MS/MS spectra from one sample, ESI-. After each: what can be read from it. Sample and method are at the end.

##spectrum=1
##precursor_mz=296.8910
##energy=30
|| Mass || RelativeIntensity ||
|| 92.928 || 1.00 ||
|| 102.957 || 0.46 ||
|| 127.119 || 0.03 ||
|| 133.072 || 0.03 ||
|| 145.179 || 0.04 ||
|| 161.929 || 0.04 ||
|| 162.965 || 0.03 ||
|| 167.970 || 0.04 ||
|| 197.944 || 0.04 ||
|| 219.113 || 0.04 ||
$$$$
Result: Likely inorganic or metal-containing ion. Confidence 0.65. It comes off at 16.6 min.

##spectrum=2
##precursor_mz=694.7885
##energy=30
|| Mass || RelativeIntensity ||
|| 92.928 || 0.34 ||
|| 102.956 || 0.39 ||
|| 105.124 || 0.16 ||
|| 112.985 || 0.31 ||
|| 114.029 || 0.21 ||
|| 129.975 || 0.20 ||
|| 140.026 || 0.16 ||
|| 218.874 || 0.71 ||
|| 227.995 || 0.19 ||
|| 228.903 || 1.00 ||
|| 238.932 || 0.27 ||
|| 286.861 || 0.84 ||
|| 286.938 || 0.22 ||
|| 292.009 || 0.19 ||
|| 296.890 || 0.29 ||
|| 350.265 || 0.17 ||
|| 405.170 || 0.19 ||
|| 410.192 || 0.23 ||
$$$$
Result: Likely inorganic or metal-containing ion. Confidence 0.80. It comes off at 16.5 min.

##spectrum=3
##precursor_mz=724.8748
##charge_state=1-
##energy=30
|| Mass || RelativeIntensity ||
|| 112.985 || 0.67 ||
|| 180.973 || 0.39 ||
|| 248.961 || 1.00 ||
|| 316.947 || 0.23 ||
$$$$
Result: Reads as salt cluster ion (C11H7O18F6Na8-). Confidence 0.87. It comes off at 16.6 min.

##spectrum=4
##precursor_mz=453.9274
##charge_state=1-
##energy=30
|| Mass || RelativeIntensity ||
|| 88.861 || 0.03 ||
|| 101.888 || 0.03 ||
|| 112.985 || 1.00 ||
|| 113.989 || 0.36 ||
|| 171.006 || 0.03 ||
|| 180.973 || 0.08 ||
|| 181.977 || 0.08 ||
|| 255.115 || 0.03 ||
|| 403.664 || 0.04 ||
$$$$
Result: Likely inorganic or metal-containing ion. Confidence 0.80. It comes off at 16.6 min.

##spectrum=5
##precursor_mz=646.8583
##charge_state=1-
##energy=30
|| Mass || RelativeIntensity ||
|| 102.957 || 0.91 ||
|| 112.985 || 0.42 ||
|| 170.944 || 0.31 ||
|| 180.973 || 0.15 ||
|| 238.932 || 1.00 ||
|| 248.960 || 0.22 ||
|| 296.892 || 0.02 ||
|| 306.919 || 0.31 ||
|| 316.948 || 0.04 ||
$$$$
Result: Likely inorganic or metal-containing ion. Confidence 0.80. It comes off at 16.5 min.

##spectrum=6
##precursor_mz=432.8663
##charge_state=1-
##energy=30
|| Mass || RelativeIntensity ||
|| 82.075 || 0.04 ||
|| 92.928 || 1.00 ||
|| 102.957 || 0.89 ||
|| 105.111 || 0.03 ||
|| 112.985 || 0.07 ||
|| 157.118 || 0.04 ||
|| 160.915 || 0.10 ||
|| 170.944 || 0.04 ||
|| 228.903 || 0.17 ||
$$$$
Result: Likely inorganic or metal-containing ion. Confidence 0.80. It comes off at 16.5 min.

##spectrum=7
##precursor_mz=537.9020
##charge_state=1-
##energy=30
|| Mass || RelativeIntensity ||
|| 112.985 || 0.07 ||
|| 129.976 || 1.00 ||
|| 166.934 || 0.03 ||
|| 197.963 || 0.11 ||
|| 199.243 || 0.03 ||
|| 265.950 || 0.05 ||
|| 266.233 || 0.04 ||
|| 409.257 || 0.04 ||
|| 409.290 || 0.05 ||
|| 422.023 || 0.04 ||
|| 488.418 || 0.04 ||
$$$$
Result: Likely inorganic or metal-containing ion. Confidence 0.80. It comes off at 16.6 min.

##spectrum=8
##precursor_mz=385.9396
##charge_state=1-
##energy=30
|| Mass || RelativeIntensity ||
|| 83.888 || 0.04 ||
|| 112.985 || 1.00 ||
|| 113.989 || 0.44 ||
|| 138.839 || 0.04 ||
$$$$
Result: Likely inorganic or metal-containing ion. A better scan would help confirm this. Confidence 0.78. It comes off at 16.5 min.

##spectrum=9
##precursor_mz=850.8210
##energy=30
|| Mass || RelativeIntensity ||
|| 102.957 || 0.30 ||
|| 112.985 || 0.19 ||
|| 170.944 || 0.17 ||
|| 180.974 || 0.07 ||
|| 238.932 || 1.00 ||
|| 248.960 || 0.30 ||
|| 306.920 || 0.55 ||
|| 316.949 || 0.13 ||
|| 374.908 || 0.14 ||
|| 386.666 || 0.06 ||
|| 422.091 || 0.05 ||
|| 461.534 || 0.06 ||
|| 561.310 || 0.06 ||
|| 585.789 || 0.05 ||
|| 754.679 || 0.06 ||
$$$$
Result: Reads as salt cluster ion (C12H12O24ClNa12-). Confidence 0.87. It comes off at 16.5 min.

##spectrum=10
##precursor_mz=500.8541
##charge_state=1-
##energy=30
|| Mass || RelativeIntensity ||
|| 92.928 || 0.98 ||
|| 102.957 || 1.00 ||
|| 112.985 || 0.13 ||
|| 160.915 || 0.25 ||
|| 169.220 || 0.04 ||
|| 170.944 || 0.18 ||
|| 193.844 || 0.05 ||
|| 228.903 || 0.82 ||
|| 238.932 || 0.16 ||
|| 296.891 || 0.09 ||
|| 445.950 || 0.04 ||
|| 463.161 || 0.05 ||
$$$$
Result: Likely inorganic or metal-containing ion. Confidence 0.80. It comes off at 16.6 min.

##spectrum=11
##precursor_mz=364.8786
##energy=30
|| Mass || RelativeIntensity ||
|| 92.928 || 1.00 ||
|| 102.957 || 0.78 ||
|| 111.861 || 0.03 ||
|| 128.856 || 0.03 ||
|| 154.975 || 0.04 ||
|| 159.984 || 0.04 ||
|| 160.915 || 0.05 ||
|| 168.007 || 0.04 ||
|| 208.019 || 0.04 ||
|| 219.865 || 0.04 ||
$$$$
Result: Likely inorganic or metal-containing ion. Confidence 0.80. It comes off at 16.5 min.

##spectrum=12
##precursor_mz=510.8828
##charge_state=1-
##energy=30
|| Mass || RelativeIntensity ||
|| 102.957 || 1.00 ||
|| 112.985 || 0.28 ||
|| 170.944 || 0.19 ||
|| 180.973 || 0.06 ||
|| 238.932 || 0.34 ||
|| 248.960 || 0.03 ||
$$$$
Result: Likely inorganic or metal-containing ion. Confidence 0.80. It comes off at 16.6 min.

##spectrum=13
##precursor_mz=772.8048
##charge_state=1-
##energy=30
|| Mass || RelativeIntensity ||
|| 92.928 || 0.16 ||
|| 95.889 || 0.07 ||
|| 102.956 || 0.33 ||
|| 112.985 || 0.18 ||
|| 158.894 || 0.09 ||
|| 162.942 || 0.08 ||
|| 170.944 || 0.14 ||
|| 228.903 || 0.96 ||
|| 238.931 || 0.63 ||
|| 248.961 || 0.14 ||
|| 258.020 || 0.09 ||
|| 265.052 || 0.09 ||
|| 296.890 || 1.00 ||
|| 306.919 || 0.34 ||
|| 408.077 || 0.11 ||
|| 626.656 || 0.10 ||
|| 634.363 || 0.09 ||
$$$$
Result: Reads as salt cluster ion (C10H10O20Cl2Na11-). Confidence 0.85. It comes off at 16.5 min.

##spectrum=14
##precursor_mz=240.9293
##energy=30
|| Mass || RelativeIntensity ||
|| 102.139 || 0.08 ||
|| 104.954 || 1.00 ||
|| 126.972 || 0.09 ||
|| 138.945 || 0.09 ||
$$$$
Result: Likely inorganic or metal-containing ion. Confidence 0.65. It comes off at 16.5 min.

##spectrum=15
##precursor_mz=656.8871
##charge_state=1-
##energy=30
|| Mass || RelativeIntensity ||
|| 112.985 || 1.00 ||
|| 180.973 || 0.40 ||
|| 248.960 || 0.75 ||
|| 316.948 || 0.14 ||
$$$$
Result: Likely inorganic or metal-containing ion. Confidence 0.80. It comes off at 16.6 min.

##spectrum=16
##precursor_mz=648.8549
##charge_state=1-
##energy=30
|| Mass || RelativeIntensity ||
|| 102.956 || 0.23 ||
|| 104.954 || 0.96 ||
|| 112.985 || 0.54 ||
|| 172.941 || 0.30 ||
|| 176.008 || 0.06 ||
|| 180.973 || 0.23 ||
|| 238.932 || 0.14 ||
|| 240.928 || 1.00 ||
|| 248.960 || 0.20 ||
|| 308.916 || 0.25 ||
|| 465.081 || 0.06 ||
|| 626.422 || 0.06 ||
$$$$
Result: Likely inorganic or metal-containing ion. Confidence 0.80. It comes off at 16.5 min.

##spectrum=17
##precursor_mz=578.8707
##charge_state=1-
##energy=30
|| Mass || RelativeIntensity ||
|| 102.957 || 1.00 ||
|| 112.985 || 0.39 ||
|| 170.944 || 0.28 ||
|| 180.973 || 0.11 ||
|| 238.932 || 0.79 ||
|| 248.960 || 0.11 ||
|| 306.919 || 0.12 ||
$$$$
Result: Likely inorganic or metal-containing ion. Confidence 0.80. It comes off at 16.6 min.

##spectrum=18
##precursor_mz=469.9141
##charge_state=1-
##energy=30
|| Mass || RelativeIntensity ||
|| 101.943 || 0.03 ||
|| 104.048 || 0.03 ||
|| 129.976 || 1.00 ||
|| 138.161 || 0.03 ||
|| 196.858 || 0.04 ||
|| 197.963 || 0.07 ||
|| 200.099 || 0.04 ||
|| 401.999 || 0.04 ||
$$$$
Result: Likely inorganic or metal-containing ion. Confidence 0.65. It comes off at 16.5 min.

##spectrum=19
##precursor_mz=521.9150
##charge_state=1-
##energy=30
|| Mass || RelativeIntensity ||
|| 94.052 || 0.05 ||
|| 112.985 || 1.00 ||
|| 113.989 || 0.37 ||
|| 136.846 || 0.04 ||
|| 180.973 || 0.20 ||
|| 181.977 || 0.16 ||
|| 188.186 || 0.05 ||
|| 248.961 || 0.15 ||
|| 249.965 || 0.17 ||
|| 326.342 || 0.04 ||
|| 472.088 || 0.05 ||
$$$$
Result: Likely inorganic or metal-containing ion. Confidence 0.80. It comes off at 16.5 min.

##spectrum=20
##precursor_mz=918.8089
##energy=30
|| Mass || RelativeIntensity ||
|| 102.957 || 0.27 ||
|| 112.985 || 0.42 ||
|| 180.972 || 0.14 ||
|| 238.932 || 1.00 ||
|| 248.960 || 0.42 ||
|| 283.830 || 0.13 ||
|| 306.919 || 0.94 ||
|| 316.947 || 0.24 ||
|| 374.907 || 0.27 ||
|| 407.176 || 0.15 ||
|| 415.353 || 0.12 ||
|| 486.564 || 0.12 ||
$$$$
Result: Reads as salt cluster ion (C13H13O26ClNa13-). Confidence 0.91. It comes off at 16.5 min.

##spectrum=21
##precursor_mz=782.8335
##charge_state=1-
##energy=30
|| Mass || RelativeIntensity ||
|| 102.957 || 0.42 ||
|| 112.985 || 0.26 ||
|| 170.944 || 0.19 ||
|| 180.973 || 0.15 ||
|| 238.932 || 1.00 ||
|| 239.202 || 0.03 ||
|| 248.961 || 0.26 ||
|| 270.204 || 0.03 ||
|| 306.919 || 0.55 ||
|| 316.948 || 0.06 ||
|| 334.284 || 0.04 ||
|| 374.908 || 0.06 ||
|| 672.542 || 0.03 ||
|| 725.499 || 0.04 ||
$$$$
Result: Reads as salt cluster ion (C11H11O22ClNa11-). Confidence 0.92. It comes off at 16.5 min.

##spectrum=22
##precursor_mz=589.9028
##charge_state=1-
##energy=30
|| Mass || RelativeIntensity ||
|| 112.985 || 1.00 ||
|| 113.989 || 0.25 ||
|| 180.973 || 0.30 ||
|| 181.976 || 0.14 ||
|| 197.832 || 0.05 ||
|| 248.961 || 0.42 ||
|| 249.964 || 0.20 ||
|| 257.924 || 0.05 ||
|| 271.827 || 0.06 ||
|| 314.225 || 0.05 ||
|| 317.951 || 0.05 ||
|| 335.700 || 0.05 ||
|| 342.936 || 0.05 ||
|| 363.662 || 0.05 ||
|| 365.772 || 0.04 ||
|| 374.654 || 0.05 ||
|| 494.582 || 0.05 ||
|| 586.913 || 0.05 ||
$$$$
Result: Likely inorganic or metal-containing ion. Confidence 0.80. It comes off at 16.5 min.

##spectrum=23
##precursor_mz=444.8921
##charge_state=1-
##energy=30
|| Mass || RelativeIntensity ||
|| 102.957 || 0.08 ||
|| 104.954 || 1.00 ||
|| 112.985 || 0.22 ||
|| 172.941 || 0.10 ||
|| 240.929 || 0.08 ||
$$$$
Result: Likely inorganic or metal-containing ion. Confidence 0.80. It comes off at 16.5 min.

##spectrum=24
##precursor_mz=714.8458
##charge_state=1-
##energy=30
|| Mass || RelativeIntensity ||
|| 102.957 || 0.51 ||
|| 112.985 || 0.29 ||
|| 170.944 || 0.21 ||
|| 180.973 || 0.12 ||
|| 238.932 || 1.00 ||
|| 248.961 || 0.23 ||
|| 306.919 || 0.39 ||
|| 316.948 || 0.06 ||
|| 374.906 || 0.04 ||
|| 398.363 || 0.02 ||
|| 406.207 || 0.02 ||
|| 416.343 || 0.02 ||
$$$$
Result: Reads as salt cluster ion (C10H10O20ClNa10-). Confidence 0.77. It comes off at 16.5 min.

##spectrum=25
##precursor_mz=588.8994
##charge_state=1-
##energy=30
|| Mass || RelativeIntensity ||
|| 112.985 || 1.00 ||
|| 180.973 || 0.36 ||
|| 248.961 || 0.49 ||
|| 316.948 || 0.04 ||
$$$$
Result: Likely inorganic or metal-containing ion. Confidence 0.80. It comes off at 16.5 min.

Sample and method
Sample origin: Helicoverpa armigera
Acquired on: Thermo Fusion Tribrid Orbitrap
Sample metadata: treatment: artificial diet with rCanPI-7 protease inhibitor; medium: artificial diet; method: negative mode; time: late response (48 h); material: whole larvae; sample source: Late
Project: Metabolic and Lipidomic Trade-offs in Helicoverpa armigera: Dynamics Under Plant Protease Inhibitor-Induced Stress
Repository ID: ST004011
